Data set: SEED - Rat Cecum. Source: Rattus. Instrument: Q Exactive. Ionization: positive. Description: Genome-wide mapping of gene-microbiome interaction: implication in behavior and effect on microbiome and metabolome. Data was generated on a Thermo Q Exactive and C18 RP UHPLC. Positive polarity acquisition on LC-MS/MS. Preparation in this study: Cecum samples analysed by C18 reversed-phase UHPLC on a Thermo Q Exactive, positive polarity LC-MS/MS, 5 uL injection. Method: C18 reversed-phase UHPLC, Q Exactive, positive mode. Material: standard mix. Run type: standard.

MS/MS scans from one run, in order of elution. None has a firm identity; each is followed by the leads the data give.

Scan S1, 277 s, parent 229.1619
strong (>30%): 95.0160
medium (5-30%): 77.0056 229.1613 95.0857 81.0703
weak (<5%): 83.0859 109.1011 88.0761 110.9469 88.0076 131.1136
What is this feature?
Ion formula probably C13H25OS+. This spectrum alone may not be enough to confirm it.

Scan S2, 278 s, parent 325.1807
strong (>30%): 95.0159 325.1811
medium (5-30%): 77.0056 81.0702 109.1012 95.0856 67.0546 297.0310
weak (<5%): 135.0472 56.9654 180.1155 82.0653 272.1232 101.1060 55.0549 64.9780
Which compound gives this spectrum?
Fragments with one fitting formula: 109.1012 C8H13+, 95.0856 C7H11+, 81.0702 C6H9+, 67.0546 C5H7+.

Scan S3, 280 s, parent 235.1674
strong (>30%): 235.1673 [C13H24NaO2+ (precursor)]
medium (5-30%): 95.0488 [C6H7O+]
weak (<5%): 91.0545 [C7H7+] 84.9598 67.0548 [C5H7+] 83.9455
Identity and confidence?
Ion formula probably C13H24NaO2+.
Ranked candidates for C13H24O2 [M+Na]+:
  1,1-Diethoxy-2,6-nonadiene, CCC=CCCC=CC(OCC)OCC, p=0.26
  none of these, p=0.74

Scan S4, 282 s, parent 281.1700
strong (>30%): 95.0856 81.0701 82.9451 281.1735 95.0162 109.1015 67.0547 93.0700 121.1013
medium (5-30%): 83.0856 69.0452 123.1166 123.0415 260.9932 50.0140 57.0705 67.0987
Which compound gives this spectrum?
Fragments with one fitting formula: 121.1013 C9H13+, 109.1015 C8H13+, 95.0856 C7H11+, 93.0700 C7H9+, 83.0856 C6H11+, 81.0701 C6H9+, 69.0452 C3H5N2+, 67.0547 C5H7+, 57.0705 C4H9+.

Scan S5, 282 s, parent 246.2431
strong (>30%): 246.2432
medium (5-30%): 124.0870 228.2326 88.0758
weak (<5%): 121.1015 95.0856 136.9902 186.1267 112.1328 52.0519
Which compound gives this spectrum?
Ion formula C14H32NO2+; adduct and structure open.

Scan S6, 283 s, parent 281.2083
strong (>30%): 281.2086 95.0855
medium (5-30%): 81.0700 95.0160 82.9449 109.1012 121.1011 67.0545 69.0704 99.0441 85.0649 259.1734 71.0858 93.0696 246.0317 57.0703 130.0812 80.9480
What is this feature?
Fragments with one fitting formula: 85.0649 C5H9O+, 81.0700 C6H9+, 71.0858 C5H11+, 69.0704 C5H9+, 67.0545 C5H7+, 57.0703 C4H9+.

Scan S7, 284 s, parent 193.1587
strong (>30%): 193.1586 [C13H21O+ (precursor)] 135.0440 175.1482 [C13H19+] 95.0856 [C7H11+] 58.0656
medium (5-30%): 81.0700 [C6H9+] 119.0857 [C9H11+] 133.1011 [C10H13+] 109.1012 [C8H13+] 147.1169 [C11H15+] 93.0700 [C7H9+] 67.0545 [C5H7+] 107.0854 [C8H11+] 135.1166 [C10H15+] 149.1322 [C11H17+] 105.0696 [C8H9+] 91.0543 [C7H7+] 97.0647 [C6H9O+]
Which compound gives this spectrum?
Ion formula C13H21O+; adduct and structure open.

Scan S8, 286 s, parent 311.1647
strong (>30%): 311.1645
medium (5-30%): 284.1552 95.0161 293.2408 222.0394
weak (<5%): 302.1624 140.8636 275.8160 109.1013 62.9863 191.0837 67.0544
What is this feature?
Fragments with one fitting formula: 109.1013 C8H13+, 67.0544 C5H7+.

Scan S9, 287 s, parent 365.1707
strong (>30%): 365.1685 [C14H31NaO7P+ (precursor)] 265.0811 [C8H19NaO6P+]
medium (5-30%): 146.9816 [C2H5NaO4P+] 247.0712 [C8H17NaO5P+] 164.9922 [C2H7NaO5P+]
weak (<5%): 324.6508 272.2282 274.9628 188.2307 337.1119
Which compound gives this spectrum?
Likely bis(2-butoxyethyl) 2-hydroxyethyl phosphate, CCCCOCCOP(=O)(OCCO)OCCOCCCC (C14H31O7P, [M+Na]+).
Ranked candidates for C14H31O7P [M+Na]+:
  bis(2-butoxyethyl) 2-hydroxyethyl phosphate, CCCCOCCOP(=O)(OCCO)OCCOCCCC, p=0.72
  none of these, p=0.28

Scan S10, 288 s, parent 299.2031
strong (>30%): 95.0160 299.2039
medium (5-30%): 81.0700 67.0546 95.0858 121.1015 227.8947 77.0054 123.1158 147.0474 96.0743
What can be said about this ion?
Candidate ion formulas, none certain: C17H31O2S+ (78% of fragment height). Fragments with one fitting formula: 121.1015 C9H13+, 95.0858 C7H11+, 81.0700 C6H9+, 67.0546 C5H7+.

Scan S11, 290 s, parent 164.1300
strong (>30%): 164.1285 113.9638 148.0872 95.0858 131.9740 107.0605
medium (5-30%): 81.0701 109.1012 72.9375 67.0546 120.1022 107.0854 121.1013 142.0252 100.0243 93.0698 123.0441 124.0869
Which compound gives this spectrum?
Fragments with one fitting formula: 121.1013 C9H13+, 120.1022 C5H14NO2+, 109.1012 C8H13+, 107.0854 C8H11+, 107.0605 C6H7N2+, 95.0858 C7H11+, 93.0698 C7H9+.

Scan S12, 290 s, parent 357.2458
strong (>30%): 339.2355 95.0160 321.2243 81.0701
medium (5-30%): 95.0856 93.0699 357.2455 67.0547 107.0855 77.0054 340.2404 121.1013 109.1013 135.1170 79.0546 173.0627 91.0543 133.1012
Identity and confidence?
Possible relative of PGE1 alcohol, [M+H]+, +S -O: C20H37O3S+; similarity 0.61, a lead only. Candidate ion formulas, none certain: C20H37O3S+ (92% of fragment height). Assuming C20H37O3S+: fragments: 339.2355 C20H35O2S+, 321.2243 C20H33OS+, 173.0627 C8H13O2S+, 135.1170 C10H15+, 133.1012 C10H13+, 121.1013 C9H13+, 109.1013 C8H13+, 107.0855 C8H11+, 95.0856 C7H11+, 95.0160 C2H7O2S+, 93.0699 C7H9+, 91.0543 C7H7+, 81.0701 C6H9+, 79.0546 C6H7+, 77.0054 C2H5OS+, 67.0547 C5H7+. Neutral losses: H2O to 339.2355, 2 H2O to 321.2243.

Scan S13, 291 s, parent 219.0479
strong (>30%): 141.0003 [C6H5O2S+ from *S(=O)(=O)c1ccccc1] 219.0476 [C12H11O2S+ (precursor)] 53.0391 [C4H5+] 95.0492 [C6H7O+]
medium (5-30%): 82.9452 159.1166 81.0335 [C5H5O+] 197.9751
weak (<5%): 70.9632
What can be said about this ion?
Likely Diphenylsulfone, O=S(=O)(c1ccccc1)c1ccccc1 (C12H10O2S, [M+H]+).
Ranked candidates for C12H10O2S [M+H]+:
  Diphenylsulfone, O=S(=O)(c1ccccc1)c1ccccc1, p=0.86
  none of these, p=0.14

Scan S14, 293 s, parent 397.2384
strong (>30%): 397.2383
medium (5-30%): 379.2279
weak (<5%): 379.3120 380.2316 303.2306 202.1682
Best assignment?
Candidate ion formulas, none certain: C25H33O4+ (55% of fragment height). Top candidate: [M+H]+ of C25H32O4. Neutral losses: H2O to 379.2279.

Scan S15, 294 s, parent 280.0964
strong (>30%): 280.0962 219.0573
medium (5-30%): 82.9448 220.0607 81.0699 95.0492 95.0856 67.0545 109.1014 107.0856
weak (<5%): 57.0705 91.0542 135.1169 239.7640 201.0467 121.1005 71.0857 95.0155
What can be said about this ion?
Fragments with one fitting formula: 109.1014 C8H13+, 107.0856 C8H11+, 95.0856 C7H11+, 95.0492 C6H7O+, 91.0542 C7H7+, 81.0699 C6H9+, 71.0857 C5H11+, 67.0545 C5H7+, 57.0705 C4H9+.

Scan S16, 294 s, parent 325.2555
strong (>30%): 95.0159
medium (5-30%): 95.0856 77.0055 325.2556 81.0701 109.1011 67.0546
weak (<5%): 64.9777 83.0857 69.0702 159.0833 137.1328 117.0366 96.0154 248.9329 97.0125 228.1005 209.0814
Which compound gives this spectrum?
Fragments with one fitting formula: 109.1011 C8H13+, 95.0856 C7H11+, 81.0701 C6H9+, 67.0546 C5H7+.

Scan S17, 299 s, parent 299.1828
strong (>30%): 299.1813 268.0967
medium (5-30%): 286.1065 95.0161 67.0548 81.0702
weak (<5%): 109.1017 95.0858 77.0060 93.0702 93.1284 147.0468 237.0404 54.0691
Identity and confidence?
Fragments with one fitting formula: 109.1017 C8H13+, 95.0858 C7H11+, 81.0702 C6H9+, 67.0548 C5H7+.

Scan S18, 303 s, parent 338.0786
strong (>30%): 95.0160 95.0492 [C6H7O+] 319.2075 109.0648 [C7H9O+] 95.0856 [C7H11+]
medium (5-30%): 77.0056 338.0772 [C17H17KNO4+ (precursor)] 81.0701 [C6H9+] 265.1616 93.0700 [C7H9+] 123.0801 [C8H11O+] 279.1762 107.0855 [C8H11+] 133.1014 [C10H13+] 79.0546 [C6H7+] 213.0948 121.1012 [C9H13+] 185.0628
What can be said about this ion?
Ion C17H17KNO4+, likely [M+K]+ of C17H17NO4; structure open. This ion alone may not settle the call.

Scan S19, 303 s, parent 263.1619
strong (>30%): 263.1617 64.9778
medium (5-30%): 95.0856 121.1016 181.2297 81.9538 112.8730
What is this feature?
Fragments with one fitting formula: 121.1016 C9H13+, 95.0856 C7H11+.

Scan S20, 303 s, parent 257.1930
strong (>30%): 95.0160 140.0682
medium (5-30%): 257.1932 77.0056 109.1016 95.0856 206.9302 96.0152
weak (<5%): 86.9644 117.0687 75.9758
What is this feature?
Fragments with one fitting formula: 109.1016 C8H13+, 95.0856 C7H11+.

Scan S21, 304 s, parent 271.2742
strong (>30%): 240.2323 [C15H30NO+] 95.0161
medium (5-30%): 271.2740 [C16H35N2O+ (precursor)] 254.2484 [C16H32NO+]
weak (<5%): 77.0057 135.0034 216.9299 95.0855 235.2467 74.9606 67.0548 81.0703
Identity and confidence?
[M+H]+ of C16H34N2O; a weak lead is N-[3-(methylamino)propyl]dodecanamide, CCCCCCCCCCCC(=O)NCCCNC or something close to it.
Ranked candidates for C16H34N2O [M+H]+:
  N-[3-(methylamino)propyl]dodecanamide, CCCCCCCCCCCC(=O)NCCCNC, p=0.63
  none of these, p=0.37

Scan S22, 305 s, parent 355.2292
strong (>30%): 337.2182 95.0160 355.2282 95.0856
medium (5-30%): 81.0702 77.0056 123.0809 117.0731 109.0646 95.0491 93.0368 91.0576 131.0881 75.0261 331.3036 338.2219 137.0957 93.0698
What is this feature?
Candidate ion formulas, none certain: C20H35O3S+ (85% of fragment height). Neutral losses: H2O to 337.2182. Fragments with one fitting formula: 123.0809 C8H11O+, 95.0856 C7H11+, 95.0491 C6H7O+, 93.0698 C7H9+, 81.0702 C6H9+.

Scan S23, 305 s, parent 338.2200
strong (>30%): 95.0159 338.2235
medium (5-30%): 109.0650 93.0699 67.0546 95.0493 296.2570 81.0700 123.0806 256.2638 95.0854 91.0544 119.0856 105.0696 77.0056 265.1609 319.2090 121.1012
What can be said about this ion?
Fragments with one fitting formula: 123.0806 C8H11O+, 121.1012 C9H13+, 119.0856 C9H11+, 109.0650 C7H9O+, 105.0696 C8H9+, 95.0854 C7H11+, 95.0493 C6H7O+, 93.0699 C7H9+, 91.0544 C7H7+, 81.0700 C6H9+, 67.0546 C5H7+.

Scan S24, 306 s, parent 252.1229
strong (>30%): 252.1231 [C13H18NO4+ (precursor)] 224.0920 [C11H14NO4+] 196.0604 [C9H10NO4+]
medium (5-30%): 225.0953 81.0700 [C6H9+] 71.0857 [C5H11+] 197.0637 99.0805 [C6H11O+]
weak (<5%): 135.1168 95.0854 224.0698 107.0855 93.0699 133.1004 121.1008 67.0546 135.0802
Best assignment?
[M+H]+ of C13H17NO4; a weak lead is CCOC(=O)c1cc(C(=O)OCC)c(C)nc1C or something close to it.
Ranked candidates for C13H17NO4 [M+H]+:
  CCOC(=O)c1cc(C(=O)OCC)c(C)nc1C, p=0.41
  diethyl 2-ethylpyridine-3,5-dicarboxylate, CCOC(=O)c1cnc(CC)c(C(=O)OCC)c1, p=0.08
  none of these, p=0.51

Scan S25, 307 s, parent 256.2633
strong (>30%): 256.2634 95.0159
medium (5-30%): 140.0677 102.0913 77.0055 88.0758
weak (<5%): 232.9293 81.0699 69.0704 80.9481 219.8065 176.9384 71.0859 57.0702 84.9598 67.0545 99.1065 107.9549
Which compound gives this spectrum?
Ion C16H34NO+, likely [M+H]+ of C16H33NO; structure open.
